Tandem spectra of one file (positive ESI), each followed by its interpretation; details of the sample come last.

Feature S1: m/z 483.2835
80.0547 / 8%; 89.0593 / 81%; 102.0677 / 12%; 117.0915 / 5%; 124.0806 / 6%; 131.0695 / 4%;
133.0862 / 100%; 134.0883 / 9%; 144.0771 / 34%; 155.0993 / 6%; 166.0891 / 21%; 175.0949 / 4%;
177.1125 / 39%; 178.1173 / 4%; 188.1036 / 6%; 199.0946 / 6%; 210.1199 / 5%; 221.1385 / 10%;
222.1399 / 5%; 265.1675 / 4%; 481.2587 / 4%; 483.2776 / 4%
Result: Fragments with one fitting formula: 144.0771 C5H10N3O2+, 133.0862 C6H13O3+, 89.0593 C4H9O2+. No formula scored well. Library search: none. tR 4.0 min.

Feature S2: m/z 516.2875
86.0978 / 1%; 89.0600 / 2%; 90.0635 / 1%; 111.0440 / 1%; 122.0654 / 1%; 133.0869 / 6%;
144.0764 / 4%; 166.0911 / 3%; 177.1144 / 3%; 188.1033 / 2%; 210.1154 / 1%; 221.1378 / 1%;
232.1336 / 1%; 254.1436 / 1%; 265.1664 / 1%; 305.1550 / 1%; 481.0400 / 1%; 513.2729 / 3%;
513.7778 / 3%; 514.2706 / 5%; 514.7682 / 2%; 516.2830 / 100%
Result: Fragments with one fitting formula: 144.0764 C5H10N3O2+, 111.0440 C6H7O2+, 89.0600 C4H9O2+. No formula scored well. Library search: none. tR 4.0 min.

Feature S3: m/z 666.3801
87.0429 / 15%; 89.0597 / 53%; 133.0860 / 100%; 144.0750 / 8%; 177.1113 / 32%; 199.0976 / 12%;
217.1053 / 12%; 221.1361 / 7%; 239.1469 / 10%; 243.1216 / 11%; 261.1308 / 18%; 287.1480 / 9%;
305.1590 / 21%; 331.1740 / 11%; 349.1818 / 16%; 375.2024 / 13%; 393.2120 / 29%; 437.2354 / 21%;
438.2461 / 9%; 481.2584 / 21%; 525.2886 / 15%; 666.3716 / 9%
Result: Fragments with one fitting formula: 133.0860 C6H13O3+, 89.0597 C4H9O2+. No formula scored well. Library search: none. tR 4.0 min.

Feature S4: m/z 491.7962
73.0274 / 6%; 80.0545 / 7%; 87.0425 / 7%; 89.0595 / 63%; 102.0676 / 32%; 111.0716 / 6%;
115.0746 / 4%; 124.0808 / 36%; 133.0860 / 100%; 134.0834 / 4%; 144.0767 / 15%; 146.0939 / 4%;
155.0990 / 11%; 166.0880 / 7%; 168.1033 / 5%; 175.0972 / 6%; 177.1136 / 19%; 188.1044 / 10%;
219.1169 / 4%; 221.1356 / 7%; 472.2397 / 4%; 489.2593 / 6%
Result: Fragments with one fitting formula: 144.0767 C5H10N3O2+, 133.0860 C6H13O3+, 89.0595 C4H9O2+. No formula scored well. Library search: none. tR 4.0 min.

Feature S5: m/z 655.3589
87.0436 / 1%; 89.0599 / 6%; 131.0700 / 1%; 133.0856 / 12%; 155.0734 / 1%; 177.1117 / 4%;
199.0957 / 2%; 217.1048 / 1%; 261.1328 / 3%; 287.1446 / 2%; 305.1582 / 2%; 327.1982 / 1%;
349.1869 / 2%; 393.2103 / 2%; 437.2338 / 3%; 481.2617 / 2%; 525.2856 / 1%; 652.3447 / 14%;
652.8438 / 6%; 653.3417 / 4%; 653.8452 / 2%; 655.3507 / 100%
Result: Best ion formula, uncertain: C28H56NaO15+. A better scan would help confirm this. tR 4.0 min.

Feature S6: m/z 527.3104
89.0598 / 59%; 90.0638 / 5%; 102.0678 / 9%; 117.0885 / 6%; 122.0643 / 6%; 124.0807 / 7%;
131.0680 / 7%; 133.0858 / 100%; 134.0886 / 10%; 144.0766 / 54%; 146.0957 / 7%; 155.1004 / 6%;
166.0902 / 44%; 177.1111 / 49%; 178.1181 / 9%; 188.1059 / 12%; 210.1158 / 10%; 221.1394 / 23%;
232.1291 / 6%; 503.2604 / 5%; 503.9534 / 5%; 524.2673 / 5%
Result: Fragments with one fitting formula: 144.0766 C5H10N3O2+, 133.0858 C6H13O3+, 89.0598 C4H9O2+. No formula scored well. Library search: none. tR 4.1 min.

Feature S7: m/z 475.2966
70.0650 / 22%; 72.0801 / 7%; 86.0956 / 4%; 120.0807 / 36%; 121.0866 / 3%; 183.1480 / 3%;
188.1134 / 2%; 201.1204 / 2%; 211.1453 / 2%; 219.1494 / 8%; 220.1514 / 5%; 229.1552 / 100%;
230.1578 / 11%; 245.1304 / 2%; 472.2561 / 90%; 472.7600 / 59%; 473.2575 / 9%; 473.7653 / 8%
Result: C25H39N4O5+; most likely C25H38N4O5 as [M+H]+. No structure assigned. Some main peaks are unassigned, so the spectrum may be mixed. tR 4.0 min.

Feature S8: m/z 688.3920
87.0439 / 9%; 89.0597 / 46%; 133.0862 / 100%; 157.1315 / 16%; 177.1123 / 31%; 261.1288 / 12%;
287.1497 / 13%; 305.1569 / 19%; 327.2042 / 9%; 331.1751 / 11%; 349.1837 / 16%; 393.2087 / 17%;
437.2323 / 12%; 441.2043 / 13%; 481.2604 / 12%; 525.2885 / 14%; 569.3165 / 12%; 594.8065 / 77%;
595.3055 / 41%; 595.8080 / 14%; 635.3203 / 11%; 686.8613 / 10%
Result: Fragments with one fitting formula: 133.0862 C6H13O3+, 89.0597 C4H9O2+, 87.0439 C4H7O2+. No formula scored well. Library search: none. tR 4.1 min.

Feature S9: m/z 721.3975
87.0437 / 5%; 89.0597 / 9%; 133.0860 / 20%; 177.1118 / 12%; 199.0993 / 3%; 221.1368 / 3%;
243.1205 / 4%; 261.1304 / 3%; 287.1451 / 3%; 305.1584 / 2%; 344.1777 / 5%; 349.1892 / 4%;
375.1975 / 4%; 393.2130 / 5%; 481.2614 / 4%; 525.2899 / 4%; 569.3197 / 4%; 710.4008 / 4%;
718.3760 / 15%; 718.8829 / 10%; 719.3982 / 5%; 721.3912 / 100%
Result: Fragments with one fitting formula: 133.0860 C6H13O3+, 89.0597 C4H9O2+, 87.0437 C4H7O2+. No formula scored well. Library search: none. tR 4.0 min.

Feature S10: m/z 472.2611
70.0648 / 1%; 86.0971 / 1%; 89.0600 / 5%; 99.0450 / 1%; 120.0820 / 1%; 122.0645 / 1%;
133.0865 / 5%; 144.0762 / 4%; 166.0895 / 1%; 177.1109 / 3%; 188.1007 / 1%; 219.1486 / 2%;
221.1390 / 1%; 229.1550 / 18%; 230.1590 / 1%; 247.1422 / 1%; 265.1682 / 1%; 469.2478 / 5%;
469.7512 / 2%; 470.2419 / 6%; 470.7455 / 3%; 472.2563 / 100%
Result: Fragments with one fitting formula: 144.0762 C5H10N3O2+, 89.0600 C4H9O2+, 70.0648 C4H8N+. No formula scored well. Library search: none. tR 3.9 min.

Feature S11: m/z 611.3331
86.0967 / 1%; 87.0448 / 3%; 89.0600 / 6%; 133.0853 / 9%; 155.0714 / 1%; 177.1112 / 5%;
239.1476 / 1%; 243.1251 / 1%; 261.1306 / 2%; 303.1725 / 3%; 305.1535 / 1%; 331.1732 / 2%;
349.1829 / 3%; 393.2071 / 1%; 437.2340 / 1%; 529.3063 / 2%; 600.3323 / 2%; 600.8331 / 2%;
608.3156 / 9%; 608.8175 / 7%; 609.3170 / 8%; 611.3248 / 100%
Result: Fragments with one fitting formula: 89.0600 C4H9O2+, 86.0967 C5H12N+. No formula scored well. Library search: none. tR 3.9 min.

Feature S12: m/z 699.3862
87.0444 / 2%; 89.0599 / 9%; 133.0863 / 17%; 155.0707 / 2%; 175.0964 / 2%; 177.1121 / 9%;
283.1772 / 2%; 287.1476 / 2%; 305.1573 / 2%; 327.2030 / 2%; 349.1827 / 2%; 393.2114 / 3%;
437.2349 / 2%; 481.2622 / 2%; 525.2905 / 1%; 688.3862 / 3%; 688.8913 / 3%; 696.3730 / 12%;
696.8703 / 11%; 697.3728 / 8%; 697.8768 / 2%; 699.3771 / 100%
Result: Fragments with one fitting formula: 133.0863 C6H13O3+, 89.0599 C4H9O2+, 87.0444 C4H7O2+. No formula scored well. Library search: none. tR 4.1 min.

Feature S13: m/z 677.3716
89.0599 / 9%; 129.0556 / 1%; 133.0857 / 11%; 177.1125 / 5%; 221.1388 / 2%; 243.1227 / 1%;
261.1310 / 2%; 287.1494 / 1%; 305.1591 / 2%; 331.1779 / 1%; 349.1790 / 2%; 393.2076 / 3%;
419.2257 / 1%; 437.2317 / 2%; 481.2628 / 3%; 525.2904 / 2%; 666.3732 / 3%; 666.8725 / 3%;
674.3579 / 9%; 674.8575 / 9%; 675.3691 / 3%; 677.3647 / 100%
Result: Fragments with one fitting formula: 133.0857 C6H13O3+, 89.0599 C4H9O2+. No formula scored well. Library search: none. tR 4.0 min.

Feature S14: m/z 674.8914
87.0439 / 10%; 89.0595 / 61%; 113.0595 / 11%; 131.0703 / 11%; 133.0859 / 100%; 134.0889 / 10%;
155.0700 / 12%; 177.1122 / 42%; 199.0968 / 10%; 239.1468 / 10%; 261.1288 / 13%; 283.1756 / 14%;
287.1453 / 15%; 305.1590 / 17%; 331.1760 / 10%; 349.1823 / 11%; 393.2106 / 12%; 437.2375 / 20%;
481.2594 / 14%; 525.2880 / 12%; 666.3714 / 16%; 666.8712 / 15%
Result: Fragments with one fitting formula: 155.0700 C8H11O3+, 133.0859 C6H13O3+, 131.0703 C6H11O3+, 113.0595 C6H9O2+, 89.0595 C4H9O2+, 87.0439 C4H7O2+. No formula scored well. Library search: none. tR 4.0 min.

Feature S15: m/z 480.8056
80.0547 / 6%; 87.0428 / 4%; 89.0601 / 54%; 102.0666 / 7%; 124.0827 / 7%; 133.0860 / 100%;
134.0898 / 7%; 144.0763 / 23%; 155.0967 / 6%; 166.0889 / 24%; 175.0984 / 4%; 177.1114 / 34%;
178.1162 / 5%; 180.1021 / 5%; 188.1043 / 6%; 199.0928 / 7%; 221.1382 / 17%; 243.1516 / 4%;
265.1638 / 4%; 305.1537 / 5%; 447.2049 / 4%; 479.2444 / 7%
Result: Fragments with one fitting formula: 144.0763 C5H10N3O2+, 133.0860 C6H13O3+, 102.0666 C3H8N3O+, 89.0601 C4H9O2+. No formula scored well. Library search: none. tR 4.0 min.

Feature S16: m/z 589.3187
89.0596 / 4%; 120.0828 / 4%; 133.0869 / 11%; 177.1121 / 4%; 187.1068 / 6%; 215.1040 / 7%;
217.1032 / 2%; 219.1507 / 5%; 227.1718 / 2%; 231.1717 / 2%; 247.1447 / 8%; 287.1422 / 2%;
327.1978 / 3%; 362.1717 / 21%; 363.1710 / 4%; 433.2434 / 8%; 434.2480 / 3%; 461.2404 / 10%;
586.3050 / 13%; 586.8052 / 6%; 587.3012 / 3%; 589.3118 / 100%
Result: Fragments with one fitting formula: 89.0596 C4H9O2+. No formula scored well. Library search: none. tR 3.9 min.

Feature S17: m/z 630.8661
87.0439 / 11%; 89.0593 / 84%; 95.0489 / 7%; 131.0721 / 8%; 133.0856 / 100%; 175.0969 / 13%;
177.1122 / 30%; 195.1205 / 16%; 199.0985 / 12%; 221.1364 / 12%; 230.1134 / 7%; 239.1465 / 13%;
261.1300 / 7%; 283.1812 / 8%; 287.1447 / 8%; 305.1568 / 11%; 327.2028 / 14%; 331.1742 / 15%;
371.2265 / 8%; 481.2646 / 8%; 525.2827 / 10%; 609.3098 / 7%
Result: Fragments with one fitting formula: 133.0856 C6H13O3+, 95.0489 C6H7O+, 89.0593 C4H9O2+, 87.0439 C4H7O2+. No formula scored well. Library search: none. tR 4.0 min.

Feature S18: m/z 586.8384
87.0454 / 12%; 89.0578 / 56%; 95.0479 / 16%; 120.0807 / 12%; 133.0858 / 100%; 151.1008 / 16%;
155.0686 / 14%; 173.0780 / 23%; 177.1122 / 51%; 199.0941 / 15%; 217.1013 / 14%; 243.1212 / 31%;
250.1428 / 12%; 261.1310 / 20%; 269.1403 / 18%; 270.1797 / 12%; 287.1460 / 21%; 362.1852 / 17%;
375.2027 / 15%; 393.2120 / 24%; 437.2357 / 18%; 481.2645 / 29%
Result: Fragments with one fitting formula: 133.0858 C6H13O3+, 120.0807 C8H10N+. No formula scored well. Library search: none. tR 3.9 min.

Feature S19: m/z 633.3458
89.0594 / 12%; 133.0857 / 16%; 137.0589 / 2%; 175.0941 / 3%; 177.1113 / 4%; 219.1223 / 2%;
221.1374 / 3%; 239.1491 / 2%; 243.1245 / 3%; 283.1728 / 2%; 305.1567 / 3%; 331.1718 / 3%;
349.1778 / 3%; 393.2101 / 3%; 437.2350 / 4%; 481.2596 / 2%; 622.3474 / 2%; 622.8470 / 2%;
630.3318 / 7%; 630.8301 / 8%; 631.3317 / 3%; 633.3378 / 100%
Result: Fragments with one fitting formula: 133.0857 C6H13O3+, 89.0594 C4H9O2+. No formula scored well. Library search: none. tR 4.0 min.

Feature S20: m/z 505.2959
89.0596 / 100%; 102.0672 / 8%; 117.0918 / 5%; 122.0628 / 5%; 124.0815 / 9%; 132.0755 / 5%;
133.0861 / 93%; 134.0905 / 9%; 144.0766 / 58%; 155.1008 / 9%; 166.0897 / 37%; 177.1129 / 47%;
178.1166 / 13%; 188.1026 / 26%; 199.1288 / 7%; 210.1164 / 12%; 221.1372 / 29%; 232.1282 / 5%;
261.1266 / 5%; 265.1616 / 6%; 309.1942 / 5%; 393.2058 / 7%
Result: Fragments with one fitting formula: 144.0766 C5H10N3O2+, 133.0861 C6H13O3+, 89.0596 C4H9O2+. No formula scored well. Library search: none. tR 4.0 min.

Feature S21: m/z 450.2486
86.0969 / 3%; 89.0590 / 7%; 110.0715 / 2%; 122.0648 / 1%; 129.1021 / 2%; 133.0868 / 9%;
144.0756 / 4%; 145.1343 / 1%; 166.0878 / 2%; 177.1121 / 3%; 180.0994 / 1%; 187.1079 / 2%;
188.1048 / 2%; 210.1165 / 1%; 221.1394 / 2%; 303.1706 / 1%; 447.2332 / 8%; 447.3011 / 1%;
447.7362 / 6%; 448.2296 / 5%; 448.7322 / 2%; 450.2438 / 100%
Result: Fragments with one fitting formula: 129.1021 C6H13N2O+, 110.0715 C5H8N3+. No formula scored well. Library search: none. tR 3.9 min.

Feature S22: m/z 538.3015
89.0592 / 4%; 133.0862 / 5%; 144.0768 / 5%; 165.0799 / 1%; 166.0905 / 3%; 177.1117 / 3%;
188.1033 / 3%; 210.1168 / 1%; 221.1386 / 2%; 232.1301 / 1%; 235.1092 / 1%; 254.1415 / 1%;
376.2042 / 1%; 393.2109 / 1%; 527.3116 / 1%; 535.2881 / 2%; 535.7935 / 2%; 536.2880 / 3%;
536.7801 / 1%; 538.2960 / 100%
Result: Fragments with one fitting formula: 144.0768 C5H10N3O2+, 133.0862 C6H13O3+. No formula scored well. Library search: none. tR 4.1 min.

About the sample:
Organism: Homo sapiens
MS platform: maXis
Study design: Stool and serum metabolomes of patients with inflammatory bowel disease (Crohn's disease, ulcerative colitis) and healthy controls were profiled by untargeted LC-MS/MS. The design compares disease groups and sample types to find molecular signatures of Crohn's disease location and severity.
Sample: material: feces; clinical group: Crohn's disease
Data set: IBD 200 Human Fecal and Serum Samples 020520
